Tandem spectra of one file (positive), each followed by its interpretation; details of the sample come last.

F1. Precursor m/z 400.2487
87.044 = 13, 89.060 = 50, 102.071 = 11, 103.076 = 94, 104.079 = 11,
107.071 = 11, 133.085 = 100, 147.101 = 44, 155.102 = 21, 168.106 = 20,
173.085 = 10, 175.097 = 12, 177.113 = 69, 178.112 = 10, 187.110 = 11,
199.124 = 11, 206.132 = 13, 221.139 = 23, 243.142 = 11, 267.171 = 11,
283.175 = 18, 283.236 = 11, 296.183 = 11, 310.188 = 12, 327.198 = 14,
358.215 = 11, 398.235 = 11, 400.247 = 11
By mass alone: 89.060 C4H9O2+, 87.044 C4H7O2+. Commonly read as 89.060 (polyethylene glycol unit), though other structures fit. Retention time: 206 s.

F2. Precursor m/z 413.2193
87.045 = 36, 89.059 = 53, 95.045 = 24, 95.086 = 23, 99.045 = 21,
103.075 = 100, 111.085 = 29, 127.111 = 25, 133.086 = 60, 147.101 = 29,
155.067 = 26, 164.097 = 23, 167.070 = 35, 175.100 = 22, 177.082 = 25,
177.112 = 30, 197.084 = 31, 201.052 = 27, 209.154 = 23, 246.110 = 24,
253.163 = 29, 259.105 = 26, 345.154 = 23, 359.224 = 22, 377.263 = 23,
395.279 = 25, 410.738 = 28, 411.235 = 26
By mass alone: 89.059 C4H9O2+, 87.045 C4H7O2+. Commonly read as 89.059 (polyethylene glycol unit), though other structures fit. Retention time: 208 s.

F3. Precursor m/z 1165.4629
132.112 = 5, 179.057 = 7 "C6H11O6+", 195.094 = 5, 233.118 = 9 "C14H17O3+", 249.112 = 100 "C14H17O4+",
250.115 = 20, 251.127 = 11 "C14H19O4+", 251.179 = 5 "C19H23+", 257.294 = 5, 267.121 = 38 "C14H19O5+",
268.125 = 10, 269.130 = 4, 320.105 = 6, 321.099 = 6, 336.218 = 4,
417.154 = 5 "C22H25O8+", 421.183 = 12, 423.124 = 5, 446.178 = 4, 450.221 = 4,
527.712 = 5, 579.139 = 5, 791.262 = 5, 799.603 = 4, 824.121 = 5,
825.299 = 5, 893.873 = 6, 1162.605 = 7
[2M+H]+ of C28H38O13; probably Lyoniresinol 9'-glucoside, COc1cc(C2c3c(cc(OC)c(O)c3OC)CC(CO)C2COC2OC(CO)C(O)C(O)C2O)cc(OC)c1O or a near isomer. Another ion of the same compound would help confirm this. Retention time: 165 s.

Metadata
Source: Homo sapiens
Acquired on: maXis
Run details: time: Week 3; method: reverse phase C18, positive ESI, Maxis Impact II; material: skin swab, chest; clinical group: healthy
Title: Lululemon clothes study
MassIVE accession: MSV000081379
